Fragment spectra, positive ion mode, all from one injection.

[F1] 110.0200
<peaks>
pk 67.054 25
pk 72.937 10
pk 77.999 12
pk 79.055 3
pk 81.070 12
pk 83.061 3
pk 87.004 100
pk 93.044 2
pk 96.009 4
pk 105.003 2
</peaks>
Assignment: No confident formula. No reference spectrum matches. RT 255 s.

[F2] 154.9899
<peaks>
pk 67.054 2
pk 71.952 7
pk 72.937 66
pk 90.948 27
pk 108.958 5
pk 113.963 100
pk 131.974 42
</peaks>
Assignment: Likely inorganic or metal-containing ion. Estimated probability 0.80. RT 256 s.

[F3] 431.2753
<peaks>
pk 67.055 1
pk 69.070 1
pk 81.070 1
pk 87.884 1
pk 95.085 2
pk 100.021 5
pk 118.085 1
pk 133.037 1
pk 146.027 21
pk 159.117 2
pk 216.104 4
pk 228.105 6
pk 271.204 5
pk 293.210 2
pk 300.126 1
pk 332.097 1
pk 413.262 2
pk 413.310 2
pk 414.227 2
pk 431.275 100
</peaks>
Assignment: Tentative composition C24H40NaO5+. This scan alone may not settle the call. RT 257 s.

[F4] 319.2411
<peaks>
pk 81.070 3 [C6H9+]
pk 95.050 1
pk 95.085 2
pk 105.070 3 [C8H9+]
pk 107.085 3 [C8H11+]
pk 109.101 1
pk 119.085 1
pk 121.101 1
pk 131.085 1
pk 143.086 1
pk 145.101 1
pk 155.085 1
pk 159.116 4 [C12H15+]
pk 167.085 1
pk 181.101 1
pk 185.132 1
pk 195.116 1
pk 197.133 1
pk 209.112 2
pk 209.132 43 [C16H17+]
pk 210.136 5
pk 211.148 3 [C16H19+]
pk 223.147 9 [C17H19+ loss of C7H12]
pk 237.163 5 [C18H21+ loss of C6H10]
pk 249.164 3 [C19H21+ loss of C5H10]
pk 263.180 4 [C20H23+ loss of C4H8]
pk 277.194 3 [C21H25+ loss of C3H6]
pk 319.241 100 [C24H31+ (precursor)]
</peaks>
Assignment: Tentative composition C24H31+. This scan alone may not settle the call. Estimated probability 0.65. RT 257 s.

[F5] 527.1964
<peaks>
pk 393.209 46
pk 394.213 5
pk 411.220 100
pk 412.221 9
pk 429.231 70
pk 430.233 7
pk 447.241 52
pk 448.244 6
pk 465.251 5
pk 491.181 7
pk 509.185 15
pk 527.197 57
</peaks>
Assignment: Precursor loses H2O to 509.185, SO3 to 447.241. No confident formula. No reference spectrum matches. RT 257 s.

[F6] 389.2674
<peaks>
pk 81.070 9 [C6H9+]
pk 93.070 8 [C7H9+]
pk 95.085 9 [C7H11+]
pk 107.085 9 [C8H11+]
pk 123.081 7 [C8H11O+]
pk 135.117 8 [C10H15+]
pk 143.085 7 [C11H11+]
pk 145.101 13 [C11H13+]
pk 147.116 11 [C11H15+]
pk 157.101 9 [C12H13+]
pk 159.117 20 [C12H15+]
pk 161.133 10 [C12H17+]
pk 185.132 8 [C14H17+]
pk 197.132 8 [C15H17+]
pk 199.147 28 [C15H19+]
pk 201.125 6
pk 209.131 8
pk 213.163 7 [C16H21+]
pk 223.148 9
pk 229.159 9 [C16H21O+]
pk 245.153 7 [C16H21O2+]
pk 275.179 8 [C21H23+]
pk 307.240 9 [C23H31+ loss of CH6O4]
pk 325.252 12 [C23H33O+ loss of CH2O2 + H2O]
pk 335.237 35 [C24H31O+ loss of 3 H2O]
pk 353.247 100 [C24H33O2+ loss of 2 H2O]
pk 371.257 74 [C24H35O3+ loss of H2O]
pk 389.268 42 [C24H37O4+ (precursor)]
</peaks>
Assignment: Ion formula C24H37O4+; adduct and structure open. Likely class: Steroids and steroid derivatives. This scan alone may not settle the call. Estimated probability 0.95. RT 260 s.

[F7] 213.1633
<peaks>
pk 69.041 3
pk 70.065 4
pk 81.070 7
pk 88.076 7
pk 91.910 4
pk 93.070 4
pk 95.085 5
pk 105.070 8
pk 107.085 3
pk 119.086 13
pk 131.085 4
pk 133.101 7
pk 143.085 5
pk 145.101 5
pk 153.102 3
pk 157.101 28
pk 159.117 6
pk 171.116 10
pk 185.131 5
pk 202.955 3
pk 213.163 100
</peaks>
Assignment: Precursor loses C2H4 to 185.131, C3H6 to 171.116, C4H8 to 157.101, C5H8 to 145.101. Fragments with one fitting formula: 159.117 C12H15+, 157.101 C12H13+, 145.101 C11H13+, 143.085 C11H11+, 133.101 C10H13+, 131.085 C10H11+, 119.086 C9H11+, 107.085 C8H11+, 105.070 C8H9+, 95.085 C7H11+, 93.070 C7H9+, 81.070 C6H9+. No confident formula. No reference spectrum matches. RT 260 s.

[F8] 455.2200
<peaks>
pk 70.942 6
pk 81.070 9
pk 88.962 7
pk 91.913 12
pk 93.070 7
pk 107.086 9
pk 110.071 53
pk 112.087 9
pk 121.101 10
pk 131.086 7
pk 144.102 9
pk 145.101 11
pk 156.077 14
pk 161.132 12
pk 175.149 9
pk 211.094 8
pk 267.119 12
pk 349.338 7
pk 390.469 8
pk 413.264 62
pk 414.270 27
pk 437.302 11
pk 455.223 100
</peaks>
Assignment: Fragments with one fitting formula: 161.132 C12H17+, 145.101 C11H13+, 144.102 C7H14NO2+, 131.086 C10H11+, 121.101 C9H13+, 112.087 C5H10N3+, 110.071 C5H8N3+, 107.086 C8H11+, 93.070 C7H9+, 81.070 C6H9+. Commonly read as 110.071 (histidine immonium), though other structures fit. No confident formula. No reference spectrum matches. RT 261 s.

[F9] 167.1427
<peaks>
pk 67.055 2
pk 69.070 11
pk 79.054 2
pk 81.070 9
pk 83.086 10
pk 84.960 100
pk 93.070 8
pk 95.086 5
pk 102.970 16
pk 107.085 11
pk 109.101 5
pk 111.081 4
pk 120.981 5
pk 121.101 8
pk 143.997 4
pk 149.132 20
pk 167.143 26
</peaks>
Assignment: Ion formula C11H19O+; adduct and structure open. Much of the strong signal is not assigned to this ion. RT 266 s.

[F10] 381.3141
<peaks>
pk 55.055 5 [C4H7+]
pk 81.070 10 [C6H9+]
pk 81.875 7
pk 91.911 7
pk 93.070 9 [C7H9+]
pk 95.086 8 [C7H11+]
pk 105.069 7 [C8H9+]
pk 145.100 27 [C11H13+]
pk 147.116 7 [C11H15+]
pk 159.117 9 [C12H15+]
pk 173.133 8 [C13H17+]
pk 194.230 7
pk 201.163 8 [C15H21+]
pk 212.239 6
pk 213.163 7 [C16H21+]
pk 253.193 12
pk 295.239 9
pk 308.165 7
pk 381.315 100 [C27H41O+ (precursor)]
</peaks>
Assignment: Tentative composition C27H41O+. Likely class: Steroids and steroid derivatives. Estimated probability 0.87. RT 267 s.
Ranked candidates: Secalciferol, C=C1CCC(O)CC1=CC=C1CCCC2(C)C1CCC2C(C)CCC(O)C(C)(C)O as [M+H-2H2O]+, p=30%; CC1=C(CCC(C)C)OCC23CCC4C(CC=C5CC=CCC54C)C2CCC13 as [M+H]+, p=7%; C#CC12CCCC(=CC=C3CC(O)CCC3=C)C1CCC2CCCCC(C)C as [M+H]+, p=6%; hydroxy-22-oxocholesterol, CC(C)CCC(=O)C(C)C1C(O)CC2C3CC=C4CC(O)CCC4(C)C3CCC21C as [M+H-2H2O]+, p=5%; something else, p=52%

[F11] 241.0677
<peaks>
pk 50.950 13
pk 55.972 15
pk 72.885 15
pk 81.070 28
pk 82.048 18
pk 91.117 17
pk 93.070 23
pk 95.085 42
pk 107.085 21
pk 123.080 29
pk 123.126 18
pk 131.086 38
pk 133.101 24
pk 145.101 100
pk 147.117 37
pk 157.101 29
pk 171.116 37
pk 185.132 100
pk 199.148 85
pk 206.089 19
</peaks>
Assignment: Tentative composition C9H14NaO6+. The call may need more than this one scan. RT 270 s.

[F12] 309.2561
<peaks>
pk 67.054 4 [C5H7+]
pk 81.070 7 [C6H9+]
pk 93.070 6 [C7H9+]
pk 95.085 7 [C7H11+]
pk 107.085 6 [C8H11+]
pk 109.101 6 [C8H13+]
pk 119.085 4 [C9H11+]
pk 121.101 5 [C9H13+]
pk 131.085 4 [C10H11+]
pk 133.101 5 [C10H13+]
pk 135.116 7 [C10H15+]
pk 145.101 7 [C11H13+]
pk 147.116 8 [C11H15+]
pk 149.132 6 [C11H17+]
pk 159.116 16 [C12H15+]
pk 161.132 11 [C12H17+]
pk 171.117 3 [C13H15+]
pk 173.132 4 [C13H17+]
pk 185.132 5 [C14H17+]
pk 187.148 3 [C14H19+]
pk 199.148 15 [C15H19+]
pk 201.163 5 [C15H21+]
pk 213.163 10 [C16H21+ loss of C7H12]
pk 215.179 4 [C16H23+ loss of C7H10]
pk 227.179 7 [C17H23+ loss of C6H10]
pk 253.194 4 [C19H25+ loss of C4H8]
pk 291.214 2
pk 309.256 100 [C23H33+ (precursor)]
</peaks>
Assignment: Tentative composition C23H33+. Another ion of the same compound would help confirm this. Estimated probability 0.88. RT 270 s.

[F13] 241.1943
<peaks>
pk 81.070 4 [C6H9+]
pk 91.054 2 [C7H7+]
pk 93.070 2 [C7H9+]
pk 95.085 6 [C7H11+]
pk 105.069 6 [C8H9+]
pk 107.049 1
pk 107.085 3 [C8H11+]
pk 109.101 2 [C8H13+]
pk 117.070 3 [C9H9+]
pk 119.085 5 [C9H11+]
pk 123.080 4
pk 131.085 8 [C10H11+]
pk 133.101 4 [C10H13+]
pk 135.117 1 [C10H15+]
pk 143.085 4 [C11H11+ loss of C7H14]
pk 145.101 10 [C11H13+ loss of C7H12]
pk 147.117 5 [C11H15+ loss of C7H10]
pk 157.101 6 [C12H13+ loss of C6H12]
pk 159.116 6 [C12H15+ loss of C6H10]
pk 171.117 6 [C13H15+ loss of C5H10]
pk 173.132 1 [C13H17+ loss of C5H8]
pk 181.101 1
pk 185.132 14 [C14H17+ loss of C4H8]
pk 197.132 3 [C15H17+ loss of C3H8]
pk 199.148 8 [C15H19+ loss of C3H6]
pk 213.163 3 [C16H21+ loss of C2H4]
pk 223.148 4
pk 241.195 100 [C18H25+ (precursor)]
</peaks>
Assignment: C18H25+; most likely C18H28O2 as [M+H-2H2O]+. No structure assigned. Estimated probability 0.81. RT 272 s.
Ranked candidates: 19 norandrosterone, CC12CCC3C4CCC(O)CC4CCC3C1CCC2=O as [M+H-2H2O]+, p=26%; CC1=C2CCC3C4=C(CCC3C2CC1)CC(O)CC4 as [M+H-H2O]+, p=8%; CC12CCC3C4=C(CCCC4)CCC3C1CCC2=O as [M+H-H2O]+, p=3%; something else, p=63%

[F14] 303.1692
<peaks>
pk 91.912 3
pk 107.086 2
pk 119.085 3
pk 124.076 7 [C7H10NO+]
pk 148.075 8 [C9H10NO+]
pk 166.086 15 [C9H12NO2+]
pk 180.102 8 [C10H14NO2+]
pk 230.141 4
pk 243.149 100 [C15H19N2O+ loss of C2H4O2]
pk 244.152 3
pk 285.159 3
pk 303.169 72 [C17H23N2O3+ (precursor)]
</peaks>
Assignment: Tentatively CCC1=C(C)C(=O)NC1=Cc1[nH]c(C)c(CCC(=O)O)c1C or a related isomer (C17H22N2O3, [M+H]+). Likely class: Tetrapyrroles and derivatives. Estimated probability 0.51. RT 273 s.
Ranked candidates for C17H22N2O3 [M+H]+: CCC1=C(C)C(=O)NC1=Cc1[nH]c(C)c(CCC(=O)O)c1C, p=29%; CCC1=C(CC)C(=Cc2[nH]cc(CCC(=O)O)c2C)NC1=O, p=5%; CCC1=C(C)C(=O)NC1=Cc1cc(C)c(CCCC(=O)O)[nH]1, p=4%; something else, p=62%

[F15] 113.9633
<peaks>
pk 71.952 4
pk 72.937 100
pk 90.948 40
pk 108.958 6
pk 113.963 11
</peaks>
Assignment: Likely iron adduct ion: FeC2H4NO+. Estimated probability 0.97. RT 279 s.

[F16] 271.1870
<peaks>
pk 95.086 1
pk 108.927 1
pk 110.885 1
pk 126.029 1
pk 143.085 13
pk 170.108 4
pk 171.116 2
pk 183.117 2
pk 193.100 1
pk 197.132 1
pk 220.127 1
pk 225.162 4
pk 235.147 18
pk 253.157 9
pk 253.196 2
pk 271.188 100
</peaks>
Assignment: No confident formula. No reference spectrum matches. RT 280 s.

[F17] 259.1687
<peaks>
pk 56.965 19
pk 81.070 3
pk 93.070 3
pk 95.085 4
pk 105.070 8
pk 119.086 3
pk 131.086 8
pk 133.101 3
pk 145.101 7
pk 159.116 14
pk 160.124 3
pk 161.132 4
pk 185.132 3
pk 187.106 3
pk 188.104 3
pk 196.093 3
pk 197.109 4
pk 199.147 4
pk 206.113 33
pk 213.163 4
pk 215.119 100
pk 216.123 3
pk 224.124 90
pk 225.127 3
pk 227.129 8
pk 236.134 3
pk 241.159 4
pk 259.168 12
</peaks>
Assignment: Tentative composition C17H23O2+. Much of the strong signal is not assigned to this ion. RT 281 s.

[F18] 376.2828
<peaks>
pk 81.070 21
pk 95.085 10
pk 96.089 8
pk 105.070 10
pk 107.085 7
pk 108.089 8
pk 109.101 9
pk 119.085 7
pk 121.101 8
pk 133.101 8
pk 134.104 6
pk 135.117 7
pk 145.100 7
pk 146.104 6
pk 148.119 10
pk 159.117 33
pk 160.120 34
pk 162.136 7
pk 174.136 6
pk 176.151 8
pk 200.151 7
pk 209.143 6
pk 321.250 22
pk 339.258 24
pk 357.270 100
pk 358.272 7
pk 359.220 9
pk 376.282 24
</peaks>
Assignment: Tentative composition C23H38NO3+. RT 282 s.

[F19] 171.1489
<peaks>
pk 55.055 10 [C4H7+]
pk 72.045 78 [C3H6NO+ loss of C6H13N]
pk 83.085 17 [C6H11+ loss of C3H8N2O]
pk 88.953 21
pk 89.071 100 [C3H9N2O+ loss of C6H10]
pk 89.940 17
pk 97.101 6 [C7H13+ loss of C2H6N2O]
pk 107.950 8
pk 116.971 6
pk 125.961 6
pk 130.966 47
pk 143.085 19
pk 148.977 61
pk 156.093 10
pk 171.149 85 [C9H19N2O+ (precursor)]
</peaks>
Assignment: Tentatively 3-Cyclohexyl-1,1-dimethylurea, CN(C)C(=O)NC1CCCCC1 (C9H18N2O, [M+H]+). Estimated probability 0.58. RT 285 s.
Ranked candidates for C9H18N2O [M+H]+: 3-Cyclohexyl-1,1-dimethylurea, CN(C)C(=O)NC1CCCCC1, p=58%; something else, p=42%

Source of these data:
Species: Mus musculus
MS platform: Q Exactive
Study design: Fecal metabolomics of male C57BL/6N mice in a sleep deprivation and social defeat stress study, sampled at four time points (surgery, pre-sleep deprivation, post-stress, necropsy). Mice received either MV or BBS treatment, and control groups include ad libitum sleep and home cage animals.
Run details: extract: methanol-water (1:1); method: C18 reverse phase, positive mode, Q Exactive; latitude and longitude as deposited: 42.06 N, 87.67 W; treatment: BBS (control); material: stool; strain: C57BL/6N; time: necropsy; sleep: sleep deprivation
Data set: ONR Primary - Stool
Keywords: sleep, GNPS, ONR, Stool, Metabolomics
